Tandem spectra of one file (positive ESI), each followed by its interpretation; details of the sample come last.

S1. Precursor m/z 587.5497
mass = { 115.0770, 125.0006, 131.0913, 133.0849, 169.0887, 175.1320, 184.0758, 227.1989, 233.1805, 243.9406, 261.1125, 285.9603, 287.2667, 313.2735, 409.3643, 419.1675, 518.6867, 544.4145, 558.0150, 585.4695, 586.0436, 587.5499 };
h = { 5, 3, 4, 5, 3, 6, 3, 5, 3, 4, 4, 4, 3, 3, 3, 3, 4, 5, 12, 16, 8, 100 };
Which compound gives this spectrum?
Ion formula probably C36H72N2NaO2+. Another ion of the same compound would help confirm this. Elutes at 9.0 min.

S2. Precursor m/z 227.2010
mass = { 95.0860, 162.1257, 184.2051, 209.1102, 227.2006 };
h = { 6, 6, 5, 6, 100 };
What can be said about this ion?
Ion formula probably C14H27O2+. A better scan would help confirm this. Elutes at 8.9 min.

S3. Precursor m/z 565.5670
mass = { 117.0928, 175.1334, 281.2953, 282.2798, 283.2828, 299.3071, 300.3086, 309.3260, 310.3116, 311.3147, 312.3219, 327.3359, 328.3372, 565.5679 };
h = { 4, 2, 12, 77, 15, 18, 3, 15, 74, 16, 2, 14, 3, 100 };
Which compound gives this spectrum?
[M+H]+ of C36H72N2O2; probably N-[2-(hexadecanoylamino)ethyl]octadecanamide, CCCCCCCCCCCCCCCCCC(=O)NCCNC(=O)CCCCCCCCCCCCCCC or a near isomer. Likely class: Fatty Acyls. Elutes at 9.0 min.
Possible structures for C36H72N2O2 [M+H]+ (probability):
  0.73 N-[2-(hexadecanoylamino)ethyl]octadecanamide, CCCCCCCCCCCCCCCCCC(=O)NCCNC(=O)CCCCCCCCCCCCCCC
  0.27 something else

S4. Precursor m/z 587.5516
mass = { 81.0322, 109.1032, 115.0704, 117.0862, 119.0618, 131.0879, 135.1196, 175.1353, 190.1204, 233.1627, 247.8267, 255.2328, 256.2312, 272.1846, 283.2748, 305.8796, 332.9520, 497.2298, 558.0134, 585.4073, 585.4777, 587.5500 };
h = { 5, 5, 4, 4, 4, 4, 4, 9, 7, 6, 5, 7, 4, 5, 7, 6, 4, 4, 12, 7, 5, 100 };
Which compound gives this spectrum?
Ion formula probably C36H72N2NaO2+. Another ion of the same compound would help confirm this. Elutes at 9.0 min.

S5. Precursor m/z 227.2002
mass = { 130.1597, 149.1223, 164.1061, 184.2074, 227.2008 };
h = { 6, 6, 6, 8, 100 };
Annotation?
Ion formula probably C14H27O2+. Elutes at 9.1 min.

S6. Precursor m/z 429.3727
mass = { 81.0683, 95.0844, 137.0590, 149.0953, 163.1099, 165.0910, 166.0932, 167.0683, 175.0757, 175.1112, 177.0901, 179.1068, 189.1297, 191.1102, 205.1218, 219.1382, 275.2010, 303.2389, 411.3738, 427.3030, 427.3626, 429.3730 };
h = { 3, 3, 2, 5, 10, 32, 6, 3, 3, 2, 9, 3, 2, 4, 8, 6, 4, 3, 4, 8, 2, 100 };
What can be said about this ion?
Composition C29H49O2+; not identified further. A better scan would help confirm this. Elutes at 9.1 min.

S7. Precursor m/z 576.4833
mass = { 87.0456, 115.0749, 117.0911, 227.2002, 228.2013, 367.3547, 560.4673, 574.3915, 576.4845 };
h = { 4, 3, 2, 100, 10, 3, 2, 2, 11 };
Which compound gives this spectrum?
Ion formula probably C32H66NO7+. Another ion of the same compound would help confirm this. Elutes at 9.2 min.

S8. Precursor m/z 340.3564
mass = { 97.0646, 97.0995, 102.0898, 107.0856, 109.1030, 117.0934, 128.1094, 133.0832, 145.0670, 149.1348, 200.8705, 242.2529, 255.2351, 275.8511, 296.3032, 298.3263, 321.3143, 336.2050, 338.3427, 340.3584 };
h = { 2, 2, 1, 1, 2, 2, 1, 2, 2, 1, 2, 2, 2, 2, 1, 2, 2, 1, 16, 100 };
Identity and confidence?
Composition C22H46NO+; not identified further. A better scan would help confirm this. Elutes at 8.9 min.

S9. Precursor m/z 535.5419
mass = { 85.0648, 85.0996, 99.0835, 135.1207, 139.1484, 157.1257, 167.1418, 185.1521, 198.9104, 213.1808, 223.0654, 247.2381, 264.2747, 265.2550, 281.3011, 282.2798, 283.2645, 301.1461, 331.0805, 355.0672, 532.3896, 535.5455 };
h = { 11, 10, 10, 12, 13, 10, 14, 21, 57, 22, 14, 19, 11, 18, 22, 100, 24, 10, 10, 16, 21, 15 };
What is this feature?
Fragments with one fitting formula: 139.1484 C10H19+, 85.0648 C5H9O+. Elutes at 8.9 min.

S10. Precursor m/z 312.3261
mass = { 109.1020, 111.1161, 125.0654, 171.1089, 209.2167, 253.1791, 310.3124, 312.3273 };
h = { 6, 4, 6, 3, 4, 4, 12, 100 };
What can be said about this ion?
Ion formula probably C20H42NO+. A better scan would help confirm this. Elutes at 9.0 min.

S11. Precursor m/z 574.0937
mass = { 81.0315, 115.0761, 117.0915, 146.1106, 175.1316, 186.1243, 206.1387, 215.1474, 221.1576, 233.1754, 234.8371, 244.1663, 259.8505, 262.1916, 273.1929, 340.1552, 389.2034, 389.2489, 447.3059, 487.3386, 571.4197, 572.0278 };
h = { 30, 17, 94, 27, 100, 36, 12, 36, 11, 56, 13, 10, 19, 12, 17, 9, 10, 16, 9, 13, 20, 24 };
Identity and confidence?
Fragments with one fitting formula: 117.0915 C6H13O2+, 115.0761 C6H11O2+. Elutes at 9.0 min.

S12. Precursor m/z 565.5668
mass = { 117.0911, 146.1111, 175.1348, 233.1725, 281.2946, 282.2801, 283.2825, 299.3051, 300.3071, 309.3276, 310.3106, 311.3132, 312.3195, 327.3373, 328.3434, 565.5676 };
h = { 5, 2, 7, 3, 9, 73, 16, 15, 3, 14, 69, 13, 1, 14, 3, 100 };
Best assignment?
Fragment formulas: 310.3106 C20H40NO+, 282.2801 C18H36NO+. [M+H]+ of C36H72N2O2; probably N-[2-(hexadecanoylamino)ethyl]octadecanamide, CCCCCCCCCCCCCCCCCC(=O)NCCNC(=O)CCCCCCCCCCCCCCC or a near isomer. Likely class: Fatty Acyls. Elutes at 9.0 min.
Possible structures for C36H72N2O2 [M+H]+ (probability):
  0.73 N-[2-(hexadecanoylamino)ethyl]octadecanamide, CCCCCCCCCCCCCCCCCC(=O)NCCNC(=O)CCCCCCCCCCCCCCC
  0.27 something else

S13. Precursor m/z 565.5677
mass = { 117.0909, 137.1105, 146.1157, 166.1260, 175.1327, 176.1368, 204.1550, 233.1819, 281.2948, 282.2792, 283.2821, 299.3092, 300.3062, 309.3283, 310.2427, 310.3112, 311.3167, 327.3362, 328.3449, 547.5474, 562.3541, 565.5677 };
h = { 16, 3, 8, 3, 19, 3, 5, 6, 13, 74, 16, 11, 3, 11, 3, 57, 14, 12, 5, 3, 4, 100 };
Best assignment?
[M+H]+ of C36H72N2O2; probably N-[2-(hexadecanoylamino)ethyl]octadecanamide, CCCCCCCCCCCCCCCCCC(=O)NCCNC(=O)CCCCCCCCCCCCCCC or a near isomer. Likely class: Fatty Acyls. Elutes at 8.9 min.
Possible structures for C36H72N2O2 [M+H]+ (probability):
  0.77 N-[2-(hexadecanoylamino)ethyl]octadecanamide, CCCCCCCCCCCCCCCCCC(=O)NCCNC(=O)CCCCCCCCCCCCCCC
  0.23 something else

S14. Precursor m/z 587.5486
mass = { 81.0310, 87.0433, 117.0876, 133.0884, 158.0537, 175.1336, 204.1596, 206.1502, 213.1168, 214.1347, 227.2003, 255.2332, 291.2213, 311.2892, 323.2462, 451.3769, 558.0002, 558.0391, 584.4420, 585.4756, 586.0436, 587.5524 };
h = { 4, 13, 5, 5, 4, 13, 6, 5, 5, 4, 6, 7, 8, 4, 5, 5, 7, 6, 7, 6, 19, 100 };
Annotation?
Fragments with one fitting formula: 87.0433 C4H7O2+. Elutes at 9.0 min.

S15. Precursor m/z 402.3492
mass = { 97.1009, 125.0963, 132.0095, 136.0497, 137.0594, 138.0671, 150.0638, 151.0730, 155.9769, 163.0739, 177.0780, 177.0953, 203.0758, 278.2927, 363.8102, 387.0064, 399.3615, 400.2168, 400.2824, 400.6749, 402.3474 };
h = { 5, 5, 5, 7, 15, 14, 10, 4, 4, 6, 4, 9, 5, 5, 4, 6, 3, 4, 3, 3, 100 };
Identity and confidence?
Fragments with one fitting formula: 136.0497 C6H6N3O+, 125.0963 C8H13O+, 97.1009 C7H13+. Elutes at 9.1 min.

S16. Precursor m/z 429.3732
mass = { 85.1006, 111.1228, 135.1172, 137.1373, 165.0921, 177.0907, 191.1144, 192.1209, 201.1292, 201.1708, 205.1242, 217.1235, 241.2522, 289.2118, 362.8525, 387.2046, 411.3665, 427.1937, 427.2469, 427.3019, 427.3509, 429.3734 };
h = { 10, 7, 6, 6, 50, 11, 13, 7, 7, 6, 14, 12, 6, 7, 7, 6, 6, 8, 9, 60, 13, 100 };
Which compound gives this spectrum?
Fragment formulas: 241.2522 C16H33O+, 177.0907 C11H13O2+, 85.1006 C6H13+. Ion formula probably C29H49O2+. Elutes at 9.1 min.

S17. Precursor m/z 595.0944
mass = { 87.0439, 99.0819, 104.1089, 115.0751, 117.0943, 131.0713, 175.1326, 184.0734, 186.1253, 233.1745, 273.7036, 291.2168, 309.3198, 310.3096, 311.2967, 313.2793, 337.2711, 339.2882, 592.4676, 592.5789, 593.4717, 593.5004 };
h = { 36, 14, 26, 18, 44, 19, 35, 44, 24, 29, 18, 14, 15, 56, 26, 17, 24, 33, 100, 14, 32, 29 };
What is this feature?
Fragments with one fitting formula: 87.0439 C4H7O2+. Elutes at 9.1 min.

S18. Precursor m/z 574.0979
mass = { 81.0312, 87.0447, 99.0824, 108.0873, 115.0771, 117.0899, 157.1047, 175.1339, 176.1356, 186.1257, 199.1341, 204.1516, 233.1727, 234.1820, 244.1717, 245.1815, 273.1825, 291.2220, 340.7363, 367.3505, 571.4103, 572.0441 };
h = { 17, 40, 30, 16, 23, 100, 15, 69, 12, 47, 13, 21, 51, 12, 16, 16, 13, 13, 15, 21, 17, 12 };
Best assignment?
Fragments with one fitting formula: 87.0447 C4H7O2+. Tentative formulas, best first: C16H29N3NaO14S2+ (score 0.09, explains 70%). Elutes at 9.0 min.

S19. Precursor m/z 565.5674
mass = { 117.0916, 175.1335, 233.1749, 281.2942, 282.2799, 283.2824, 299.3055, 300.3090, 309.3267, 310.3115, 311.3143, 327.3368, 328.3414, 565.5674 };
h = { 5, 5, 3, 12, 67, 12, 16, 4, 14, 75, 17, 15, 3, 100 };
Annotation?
Peaks explained: 327.3368 C20H43N2O+, 310.3115 C20H40NO+, 309.3267 C20H41N2+, 299.3055 C18H39N2O+, 282.2799 C18H36NO+, 281.2942 C18H37N2+. [M+H]+ of C36H72N2O2; probably N-[2-(hexadecanoylamino)ethyl]octadecanamide, CCCCCCCCCCCCCCCCCC(=O)NCCNC(=O)CCCCCCCCCCCCCCC or a near isomer. Likely class: Fatty Acyls. Elutes at 9.0 min.
Possible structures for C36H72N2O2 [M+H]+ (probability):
  0.73 N-[2-(hexadecanoylamino)ethyl]octadecanamide, CCCCCCCCCCCCCCCCCC(=O)NCCNC(=O)CCCCCCCCCCCCCCC
  0.27 something else

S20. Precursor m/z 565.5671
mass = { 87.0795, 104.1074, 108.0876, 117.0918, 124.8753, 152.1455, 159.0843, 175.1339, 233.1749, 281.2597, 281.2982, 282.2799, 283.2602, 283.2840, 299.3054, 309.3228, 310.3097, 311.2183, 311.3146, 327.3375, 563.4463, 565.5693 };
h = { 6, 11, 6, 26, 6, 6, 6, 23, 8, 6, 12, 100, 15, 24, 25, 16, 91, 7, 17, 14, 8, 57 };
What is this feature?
Peaks explained: 310.3097 C20H40NO+, 282.2799 C18H36NO+. Ion C36H73N2O2+, likely [M+H]+ of C36H72N2O2; structure open. Elutes at 8.9 min.
Possible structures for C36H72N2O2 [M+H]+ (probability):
  0.35 N-[2-(hexadecanoylamino)ethyl]octadecanamide, CCCCCCCCCCCCCCCCCC(=O)NCCNC(=O)CCCCCCCCCCCCCCC
  0.12 N-[4-(hexadecanoylamino)butyl]hexadecanamide, CCCCCCCCCCCCCCCC(=O)NCCCCNC(=O)CCCCCCCCCCCCCCC
  0.53 something else

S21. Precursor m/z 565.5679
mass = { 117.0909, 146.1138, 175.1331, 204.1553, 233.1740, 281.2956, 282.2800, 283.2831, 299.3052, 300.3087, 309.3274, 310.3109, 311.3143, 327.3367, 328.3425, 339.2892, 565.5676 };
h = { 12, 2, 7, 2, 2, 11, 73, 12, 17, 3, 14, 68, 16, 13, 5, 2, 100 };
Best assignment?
[M+H]+ of C36H72N2O2; probably N-[2-(hexadecanoylamino)ethyl]octadecanamide, CCCCCCCCCCCCCCCCCC(=O)NCCNC(=O)CCCCCCCCCCCCCCC or a near isomer. Elutes at 9.0 min.
Possible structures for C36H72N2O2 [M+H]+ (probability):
  0.72 N-[2-(hexadecanoylamino)ethyl]octadecanamide, CCCCCCCCCCCCCCCCCC(=O)NCCNC(=O)CCCCCCCCCCCCCCC
  0.28 something else

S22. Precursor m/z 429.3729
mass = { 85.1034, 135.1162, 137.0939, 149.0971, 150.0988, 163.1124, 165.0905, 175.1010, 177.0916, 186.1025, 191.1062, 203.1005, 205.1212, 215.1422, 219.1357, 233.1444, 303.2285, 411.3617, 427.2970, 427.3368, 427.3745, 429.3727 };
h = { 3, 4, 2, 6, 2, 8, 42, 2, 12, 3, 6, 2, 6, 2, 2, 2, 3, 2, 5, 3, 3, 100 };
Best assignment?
Composition C29H49O2+; not identified further. A better scan would help confirm this. Elutes at 9.1 min.

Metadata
Sample origin: Homo sapiens
Acquired on: maXis impact HD
Study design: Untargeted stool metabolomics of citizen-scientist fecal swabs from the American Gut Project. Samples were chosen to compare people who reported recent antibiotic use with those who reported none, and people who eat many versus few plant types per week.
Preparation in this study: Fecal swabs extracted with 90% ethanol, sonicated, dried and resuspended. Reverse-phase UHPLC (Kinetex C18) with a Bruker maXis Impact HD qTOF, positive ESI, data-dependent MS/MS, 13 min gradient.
Material: stool (fecal swab)
Extract: 90% ethanol-water
Method: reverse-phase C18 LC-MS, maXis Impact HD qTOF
Data set: American Gut Phase 1 - Metabolomics
